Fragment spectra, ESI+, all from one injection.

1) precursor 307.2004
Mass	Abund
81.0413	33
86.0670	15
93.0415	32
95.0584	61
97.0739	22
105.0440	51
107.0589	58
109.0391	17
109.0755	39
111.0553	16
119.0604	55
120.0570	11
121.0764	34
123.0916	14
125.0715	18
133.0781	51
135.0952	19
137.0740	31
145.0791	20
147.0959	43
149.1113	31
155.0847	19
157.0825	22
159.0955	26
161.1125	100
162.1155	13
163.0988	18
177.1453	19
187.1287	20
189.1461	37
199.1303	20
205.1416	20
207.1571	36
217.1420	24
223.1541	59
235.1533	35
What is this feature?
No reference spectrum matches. No formula scored well. Small ions: 155.0847 C12H11+, 125.0715 C6H9N2O+, 123.0916 C7H11N2+, 121.0764 C7H9N2+, 119.0604 C7H7N2+, 111.0553 C5H7N2O+, 109.0755 C6H9N2+, 109.0391 C5H5N2O+, 105.0440 C6H5N2+. Retention time: 2.9 min.

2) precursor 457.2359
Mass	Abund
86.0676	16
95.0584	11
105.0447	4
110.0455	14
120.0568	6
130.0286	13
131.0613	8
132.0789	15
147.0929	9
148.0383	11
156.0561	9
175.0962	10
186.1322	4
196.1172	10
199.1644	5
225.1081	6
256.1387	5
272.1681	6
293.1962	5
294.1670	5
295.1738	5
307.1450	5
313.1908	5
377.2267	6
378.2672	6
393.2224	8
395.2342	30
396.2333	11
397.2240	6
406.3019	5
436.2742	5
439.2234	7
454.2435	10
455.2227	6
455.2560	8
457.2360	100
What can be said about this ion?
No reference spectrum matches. No formula scored well. Neutral losses: H2O to 439.2234. Small ions: 105.0447 C6H5N2+. Retention time: 3.6 min.

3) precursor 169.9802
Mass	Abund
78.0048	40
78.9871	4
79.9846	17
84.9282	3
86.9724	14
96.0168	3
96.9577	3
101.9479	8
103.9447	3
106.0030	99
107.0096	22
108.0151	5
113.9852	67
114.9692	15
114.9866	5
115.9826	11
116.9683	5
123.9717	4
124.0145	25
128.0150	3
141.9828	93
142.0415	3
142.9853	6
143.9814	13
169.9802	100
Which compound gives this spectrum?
Reads as inorganic or metal-containing ion. Retention time: 2.5 min.

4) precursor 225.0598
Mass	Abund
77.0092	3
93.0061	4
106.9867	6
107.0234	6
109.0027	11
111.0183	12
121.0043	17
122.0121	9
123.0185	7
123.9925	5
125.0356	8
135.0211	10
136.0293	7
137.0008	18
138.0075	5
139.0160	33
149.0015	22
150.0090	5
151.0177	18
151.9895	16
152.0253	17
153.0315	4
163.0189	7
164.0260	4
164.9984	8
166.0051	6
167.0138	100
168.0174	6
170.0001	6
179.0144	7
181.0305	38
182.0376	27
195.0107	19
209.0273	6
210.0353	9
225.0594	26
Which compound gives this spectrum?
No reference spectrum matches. No formula scored well. Small ions: 123.0185 C5H3N2O2+, 111.0183 C4H3N2O2+. Retention time: 3.3 min.

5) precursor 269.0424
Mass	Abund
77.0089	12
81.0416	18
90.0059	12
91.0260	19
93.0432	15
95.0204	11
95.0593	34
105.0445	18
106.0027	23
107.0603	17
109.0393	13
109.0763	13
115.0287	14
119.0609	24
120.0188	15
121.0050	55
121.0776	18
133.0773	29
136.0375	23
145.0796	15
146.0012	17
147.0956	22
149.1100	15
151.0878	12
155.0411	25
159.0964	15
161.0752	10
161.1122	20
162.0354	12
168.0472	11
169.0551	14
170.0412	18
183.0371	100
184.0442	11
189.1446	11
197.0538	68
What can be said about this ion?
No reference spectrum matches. No formula scored well. Small ions: 109.0763 C6H9N2+, 109.0393 C5H5N2O+, 107.0603 C6H7N2+, 105.0445 C6H5N2+. Retention time: 3.2 min.

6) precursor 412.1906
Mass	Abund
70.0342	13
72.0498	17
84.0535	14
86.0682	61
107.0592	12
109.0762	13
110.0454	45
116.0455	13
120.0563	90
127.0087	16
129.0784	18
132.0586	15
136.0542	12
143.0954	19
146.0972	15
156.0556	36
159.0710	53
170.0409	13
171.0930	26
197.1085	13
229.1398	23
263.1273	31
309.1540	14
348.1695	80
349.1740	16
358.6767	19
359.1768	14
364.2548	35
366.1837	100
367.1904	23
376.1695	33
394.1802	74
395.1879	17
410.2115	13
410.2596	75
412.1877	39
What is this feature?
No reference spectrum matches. Tentative formulas, best first: C19H30N3O5S+ (64% of fragment height). Neutral losses: H2O to 394.1802, 2 H2O to 376.1695, CH2O2 to 366.1837. Small ions: 156.0556 C9H6N3+, 146.0972 C10H12N+, 109.0762 C6H9N2+. Retention time: 3.2 min.

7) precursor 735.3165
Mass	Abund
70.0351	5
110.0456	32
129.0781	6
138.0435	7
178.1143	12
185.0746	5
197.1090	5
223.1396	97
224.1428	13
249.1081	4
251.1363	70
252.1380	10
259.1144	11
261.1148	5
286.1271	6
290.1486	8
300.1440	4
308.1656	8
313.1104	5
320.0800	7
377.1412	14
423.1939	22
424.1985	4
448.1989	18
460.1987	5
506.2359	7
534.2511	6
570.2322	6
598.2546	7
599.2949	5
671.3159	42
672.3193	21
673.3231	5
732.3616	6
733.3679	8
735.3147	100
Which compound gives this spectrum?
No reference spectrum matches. Tentative formulas, best first: C27H51N4O19+ (89% of fragment height). Retention time: 2.6 min.

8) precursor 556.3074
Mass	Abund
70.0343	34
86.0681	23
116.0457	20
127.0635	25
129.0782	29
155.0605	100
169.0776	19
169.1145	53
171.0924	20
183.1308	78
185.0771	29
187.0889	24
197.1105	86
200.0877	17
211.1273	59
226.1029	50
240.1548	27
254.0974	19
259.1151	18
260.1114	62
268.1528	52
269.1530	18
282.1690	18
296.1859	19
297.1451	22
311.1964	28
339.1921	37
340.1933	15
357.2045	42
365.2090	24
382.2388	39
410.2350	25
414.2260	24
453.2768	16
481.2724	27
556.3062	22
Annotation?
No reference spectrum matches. No formula scored well. Neutral losses: C2H5NO2 to 481.2724. Retention time: 2.4 min.

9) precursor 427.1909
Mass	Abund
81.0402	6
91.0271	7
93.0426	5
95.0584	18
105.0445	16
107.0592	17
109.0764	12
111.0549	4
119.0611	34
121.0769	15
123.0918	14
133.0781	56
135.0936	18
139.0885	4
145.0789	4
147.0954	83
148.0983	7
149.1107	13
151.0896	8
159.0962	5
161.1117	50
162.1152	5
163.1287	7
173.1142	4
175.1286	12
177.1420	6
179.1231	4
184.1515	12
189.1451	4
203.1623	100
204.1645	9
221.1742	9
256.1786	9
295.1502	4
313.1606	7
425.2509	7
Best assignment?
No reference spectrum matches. No formula scored well. Small ions: 123.0918 C7H11N2+, 109.0764 C6H9N2+, 105.0445 C6H5N2+. Retention time: 3.6 min.

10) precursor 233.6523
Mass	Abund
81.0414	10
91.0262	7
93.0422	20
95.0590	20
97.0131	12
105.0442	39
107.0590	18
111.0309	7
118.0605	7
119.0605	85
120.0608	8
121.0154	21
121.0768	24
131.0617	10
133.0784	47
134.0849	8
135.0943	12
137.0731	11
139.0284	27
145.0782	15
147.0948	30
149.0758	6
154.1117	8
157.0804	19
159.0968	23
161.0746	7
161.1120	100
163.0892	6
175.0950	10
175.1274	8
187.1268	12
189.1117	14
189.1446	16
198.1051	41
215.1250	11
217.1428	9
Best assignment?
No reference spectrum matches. No formula scored well. Retention time: 3.4 min.

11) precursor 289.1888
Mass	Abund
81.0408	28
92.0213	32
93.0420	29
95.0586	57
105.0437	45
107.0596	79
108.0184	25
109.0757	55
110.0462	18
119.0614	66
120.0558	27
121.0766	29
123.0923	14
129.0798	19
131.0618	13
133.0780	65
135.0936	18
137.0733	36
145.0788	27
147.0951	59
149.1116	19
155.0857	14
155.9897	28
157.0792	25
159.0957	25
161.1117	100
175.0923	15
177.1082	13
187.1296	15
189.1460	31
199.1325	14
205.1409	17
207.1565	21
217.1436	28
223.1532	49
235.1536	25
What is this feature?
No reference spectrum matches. No formula scored well. Small ions: 123.0923 C7H11N2+, 109.0757 C6H9N2+, 107.0596 C6H7N2+. Retention time: 2.8 min.

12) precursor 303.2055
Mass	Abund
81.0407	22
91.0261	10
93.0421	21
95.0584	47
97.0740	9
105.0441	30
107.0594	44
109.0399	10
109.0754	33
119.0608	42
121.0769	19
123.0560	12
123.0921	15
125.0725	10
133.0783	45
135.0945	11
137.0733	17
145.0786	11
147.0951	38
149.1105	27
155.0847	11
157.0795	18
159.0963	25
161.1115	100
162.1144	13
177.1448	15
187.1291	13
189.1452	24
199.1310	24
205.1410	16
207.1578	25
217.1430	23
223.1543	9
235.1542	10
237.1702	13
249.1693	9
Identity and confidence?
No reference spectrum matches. No formula scored well. Small ions: 155.0847 C12H11+, 123.0921 C7H11N2+, 119.0608 C7H7N2+, 109.0754 C6H9N2+, 109.0399 C5H5N2O+, 105.0441 C6H5N2+. Retention time: 3.2 min.

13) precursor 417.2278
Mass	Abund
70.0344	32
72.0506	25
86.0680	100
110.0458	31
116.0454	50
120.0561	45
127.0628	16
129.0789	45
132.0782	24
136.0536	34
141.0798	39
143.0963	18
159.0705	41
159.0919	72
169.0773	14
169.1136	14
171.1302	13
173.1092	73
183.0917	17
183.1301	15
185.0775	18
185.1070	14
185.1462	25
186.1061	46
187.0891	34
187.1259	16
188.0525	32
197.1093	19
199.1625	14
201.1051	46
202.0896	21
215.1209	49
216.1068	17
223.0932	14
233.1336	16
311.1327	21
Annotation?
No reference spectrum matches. No formula scored well. Small ions: 159.0919 C10H11N2+. Retention time: 2.7 min.

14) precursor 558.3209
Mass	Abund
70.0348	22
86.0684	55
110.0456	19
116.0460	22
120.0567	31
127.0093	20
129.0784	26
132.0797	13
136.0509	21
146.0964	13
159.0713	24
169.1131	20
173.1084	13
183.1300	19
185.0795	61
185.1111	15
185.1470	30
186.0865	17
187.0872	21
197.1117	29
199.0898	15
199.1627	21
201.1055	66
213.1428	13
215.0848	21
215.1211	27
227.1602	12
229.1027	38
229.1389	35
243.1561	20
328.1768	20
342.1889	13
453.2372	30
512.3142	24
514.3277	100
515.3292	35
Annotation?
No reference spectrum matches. No formula scored well. Neutral losses: CO2 to 514.3277, CH2O2 to 512.3142. Small ions: 146.0964 C10H12N+. Retention time: 3.2 min.

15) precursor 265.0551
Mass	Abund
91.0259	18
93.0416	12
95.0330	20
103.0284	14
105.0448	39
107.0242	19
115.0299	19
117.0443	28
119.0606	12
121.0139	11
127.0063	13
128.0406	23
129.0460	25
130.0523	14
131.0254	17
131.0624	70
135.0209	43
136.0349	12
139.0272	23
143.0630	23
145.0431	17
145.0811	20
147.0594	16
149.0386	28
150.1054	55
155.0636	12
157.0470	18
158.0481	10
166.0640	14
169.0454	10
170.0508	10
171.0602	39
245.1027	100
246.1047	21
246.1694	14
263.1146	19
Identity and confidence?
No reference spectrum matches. No formula scored well. Small ions: 105.0448 C6H5N2+. Retention time: 3.3 min.

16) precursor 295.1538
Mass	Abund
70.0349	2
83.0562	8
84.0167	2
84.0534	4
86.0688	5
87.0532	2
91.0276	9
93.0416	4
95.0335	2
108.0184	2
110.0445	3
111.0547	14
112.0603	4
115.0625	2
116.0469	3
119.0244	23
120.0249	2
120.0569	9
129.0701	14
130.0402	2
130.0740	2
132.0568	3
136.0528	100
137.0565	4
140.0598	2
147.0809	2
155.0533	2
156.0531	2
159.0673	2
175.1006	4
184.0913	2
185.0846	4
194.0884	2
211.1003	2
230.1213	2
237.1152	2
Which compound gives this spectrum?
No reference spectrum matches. No formula scored well. Small ions: 129.0701 C10H9+, 111.0547 C5H7N2O+. Retention time: 2.2 min.

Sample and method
Study organism: Several mushrooms species
MS platform: impact HD
This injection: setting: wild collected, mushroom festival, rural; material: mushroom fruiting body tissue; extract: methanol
Dataset: Mount Pisgah Mushrooms 2019 Samples
